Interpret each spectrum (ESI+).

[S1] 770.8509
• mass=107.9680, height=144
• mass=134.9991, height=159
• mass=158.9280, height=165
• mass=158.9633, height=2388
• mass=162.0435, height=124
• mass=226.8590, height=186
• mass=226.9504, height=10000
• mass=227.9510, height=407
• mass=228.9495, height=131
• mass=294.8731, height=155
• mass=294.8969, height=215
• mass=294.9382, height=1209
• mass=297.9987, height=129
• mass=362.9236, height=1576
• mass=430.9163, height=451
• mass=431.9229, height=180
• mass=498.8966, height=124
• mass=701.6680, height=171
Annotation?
Probably not a sample metabolite as such: salt cluster ion, C11H7O18F6Na10+. Estimated probability 0.90. Elutes at 11.8 min.

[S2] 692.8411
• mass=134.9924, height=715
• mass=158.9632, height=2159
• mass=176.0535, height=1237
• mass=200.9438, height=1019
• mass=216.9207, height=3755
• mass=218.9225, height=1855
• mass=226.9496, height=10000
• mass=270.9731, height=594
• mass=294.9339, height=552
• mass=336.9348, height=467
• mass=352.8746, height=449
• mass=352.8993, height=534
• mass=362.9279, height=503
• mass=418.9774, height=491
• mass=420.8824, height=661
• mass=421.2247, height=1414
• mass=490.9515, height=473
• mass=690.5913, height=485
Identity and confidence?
Reads as inorganic or metal-containing ion. Estimated probability 0.80. Elutes at 12.1 min.

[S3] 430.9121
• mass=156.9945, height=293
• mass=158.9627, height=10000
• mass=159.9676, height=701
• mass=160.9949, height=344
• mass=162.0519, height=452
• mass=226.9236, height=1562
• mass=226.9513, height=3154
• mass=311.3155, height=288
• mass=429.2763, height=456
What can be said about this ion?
Reads as inorganic or metal-containing ion. Estimated probability 0.80. Elutes at 12.1 min.

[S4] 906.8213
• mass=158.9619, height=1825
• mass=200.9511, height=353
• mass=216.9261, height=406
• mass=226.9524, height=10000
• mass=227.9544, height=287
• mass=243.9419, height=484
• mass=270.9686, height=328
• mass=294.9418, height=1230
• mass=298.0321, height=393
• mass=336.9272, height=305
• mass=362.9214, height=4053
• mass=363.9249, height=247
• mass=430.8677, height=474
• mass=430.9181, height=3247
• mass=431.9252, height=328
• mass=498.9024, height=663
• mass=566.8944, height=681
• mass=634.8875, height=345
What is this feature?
Probably not a sample metabolite as such: salt cluster ion, C13H13O26Na14+. Estimated probability 0.90. Elutes at 12.1 min.

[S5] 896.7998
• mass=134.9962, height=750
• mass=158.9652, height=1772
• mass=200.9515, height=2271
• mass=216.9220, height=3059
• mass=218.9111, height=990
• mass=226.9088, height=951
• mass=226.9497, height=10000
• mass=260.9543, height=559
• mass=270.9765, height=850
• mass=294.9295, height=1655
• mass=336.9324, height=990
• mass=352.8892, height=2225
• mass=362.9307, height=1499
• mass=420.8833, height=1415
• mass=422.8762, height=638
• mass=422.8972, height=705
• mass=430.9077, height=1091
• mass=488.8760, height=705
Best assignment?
Probably not a sample metabolite as such: salt cluster ion, C12H12O24ClNa14+. Estimated probability 0.66. Elutes at 12.2 min.

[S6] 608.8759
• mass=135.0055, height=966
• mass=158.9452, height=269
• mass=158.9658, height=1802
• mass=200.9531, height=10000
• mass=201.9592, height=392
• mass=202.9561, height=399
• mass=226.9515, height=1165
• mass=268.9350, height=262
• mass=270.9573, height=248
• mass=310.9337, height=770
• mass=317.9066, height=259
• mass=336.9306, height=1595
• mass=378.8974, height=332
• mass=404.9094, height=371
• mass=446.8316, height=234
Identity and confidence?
Reads as inorganic or metal-containing ion. Estimated probability 0.80. Elutes at 12.2 min.

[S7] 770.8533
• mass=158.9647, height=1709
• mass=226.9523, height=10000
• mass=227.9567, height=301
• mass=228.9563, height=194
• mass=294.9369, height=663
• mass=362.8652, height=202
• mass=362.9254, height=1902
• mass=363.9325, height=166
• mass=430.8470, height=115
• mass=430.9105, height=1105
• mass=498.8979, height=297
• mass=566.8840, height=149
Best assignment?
Probably not a sample metabolite as such: salt cluster ion, C11H7O18F6Na10+. A better scan would help confirm this. Estimated probability 0.87. Elutes at 12.2 min.

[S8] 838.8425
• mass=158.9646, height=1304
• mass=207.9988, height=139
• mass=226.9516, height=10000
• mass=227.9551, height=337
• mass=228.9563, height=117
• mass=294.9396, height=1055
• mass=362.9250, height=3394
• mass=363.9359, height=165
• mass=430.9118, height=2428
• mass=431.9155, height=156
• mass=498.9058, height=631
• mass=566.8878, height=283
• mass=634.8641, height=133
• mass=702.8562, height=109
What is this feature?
Probably not a sample metabolite as such: salt cluster ion, C12H8O20F6Na11+. Estimated probability 0.89. Elutes at 12.2 min.

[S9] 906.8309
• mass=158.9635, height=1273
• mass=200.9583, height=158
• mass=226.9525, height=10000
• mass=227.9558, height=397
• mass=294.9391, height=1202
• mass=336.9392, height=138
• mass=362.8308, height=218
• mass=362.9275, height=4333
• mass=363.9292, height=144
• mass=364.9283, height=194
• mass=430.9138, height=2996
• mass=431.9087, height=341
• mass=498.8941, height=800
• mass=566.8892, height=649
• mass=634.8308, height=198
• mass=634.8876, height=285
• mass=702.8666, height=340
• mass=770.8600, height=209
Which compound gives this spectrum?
Probably not a sample metabolite as such: salt cluster ion, C13H13O26Na14+. A better scan would help confirm this. Estimated probability 0.83. Elutes at 12.2 min.

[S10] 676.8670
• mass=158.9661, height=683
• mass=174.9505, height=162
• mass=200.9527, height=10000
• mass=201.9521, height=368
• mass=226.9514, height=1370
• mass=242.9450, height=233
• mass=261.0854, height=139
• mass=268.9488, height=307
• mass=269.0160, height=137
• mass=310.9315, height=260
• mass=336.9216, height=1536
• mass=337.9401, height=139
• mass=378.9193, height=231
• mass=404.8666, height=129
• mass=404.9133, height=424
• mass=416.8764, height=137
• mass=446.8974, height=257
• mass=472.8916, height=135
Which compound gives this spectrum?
Reads as inorganic or metal-containing ion. Estimated probability 0.80. Elutes at 12.3 min.

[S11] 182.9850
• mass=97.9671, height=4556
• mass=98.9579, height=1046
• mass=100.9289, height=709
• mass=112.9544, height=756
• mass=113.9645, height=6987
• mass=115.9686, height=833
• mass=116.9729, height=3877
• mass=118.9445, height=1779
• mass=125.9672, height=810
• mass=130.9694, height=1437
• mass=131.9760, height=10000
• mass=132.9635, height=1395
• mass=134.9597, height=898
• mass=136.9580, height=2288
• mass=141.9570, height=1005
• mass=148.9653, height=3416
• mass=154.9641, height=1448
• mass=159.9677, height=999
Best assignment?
Reads as inorganic or metal-containing ion. Estimated probability 0.80. Elutes at 12.6 min.

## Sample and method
Source given for the study: animalia
Acquired on: maXis
Preparation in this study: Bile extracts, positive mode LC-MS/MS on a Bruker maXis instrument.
Method: positive mode LC-MS/MS, maXis
Material: bile
Study: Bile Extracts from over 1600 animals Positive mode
